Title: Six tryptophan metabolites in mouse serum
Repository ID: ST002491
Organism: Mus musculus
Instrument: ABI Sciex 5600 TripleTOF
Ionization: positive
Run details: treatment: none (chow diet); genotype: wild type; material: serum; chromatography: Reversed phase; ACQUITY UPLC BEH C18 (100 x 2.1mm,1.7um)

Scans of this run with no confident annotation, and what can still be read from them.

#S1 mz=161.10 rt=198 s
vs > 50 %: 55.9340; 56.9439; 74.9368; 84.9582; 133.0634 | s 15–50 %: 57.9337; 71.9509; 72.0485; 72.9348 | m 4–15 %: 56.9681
Likely inorganic or metal-containing ion. A better scan would help confirm this. Estimated probability 0.78.

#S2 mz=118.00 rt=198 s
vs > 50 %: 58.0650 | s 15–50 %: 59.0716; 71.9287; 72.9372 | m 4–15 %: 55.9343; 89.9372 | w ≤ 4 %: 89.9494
Likely inorganic or metal-containing ion. Estimated probability 0.80.

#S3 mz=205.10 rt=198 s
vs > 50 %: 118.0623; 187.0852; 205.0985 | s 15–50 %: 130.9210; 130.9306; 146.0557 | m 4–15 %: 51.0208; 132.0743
Likely inorganic or metal-containing ion. A better scan would help confirm this. Estimated probability 0.78.

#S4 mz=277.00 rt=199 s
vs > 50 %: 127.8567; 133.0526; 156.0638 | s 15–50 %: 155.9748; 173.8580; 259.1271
Likely inorganic or metal-containing ion. A better scan would help confirm this. Estimated probability 0.78.

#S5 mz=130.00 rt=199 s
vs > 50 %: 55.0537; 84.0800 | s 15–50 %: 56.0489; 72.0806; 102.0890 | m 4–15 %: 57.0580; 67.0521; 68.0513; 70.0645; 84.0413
Likely inorganic or metal-containing ion. A better scan would help confirm this. Estimated probability 0.78.

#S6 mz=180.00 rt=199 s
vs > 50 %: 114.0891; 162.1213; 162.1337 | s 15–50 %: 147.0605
Likely inorganic or metal-containing ion. A better scan would help confirm this. Estimated probability 0.78.

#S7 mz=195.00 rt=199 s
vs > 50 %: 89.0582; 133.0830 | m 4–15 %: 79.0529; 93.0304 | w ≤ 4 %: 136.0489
Likely inorganic or metal-containing ion. A better scan would help confirm this. Estimated probability 0.78.

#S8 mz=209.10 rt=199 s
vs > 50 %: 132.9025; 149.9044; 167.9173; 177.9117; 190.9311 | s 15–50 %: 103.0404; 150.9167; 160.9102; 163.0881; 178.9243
Likely inorganic or metal-containing ion. Estimated probability 0.80. The spectrum may be mixed.
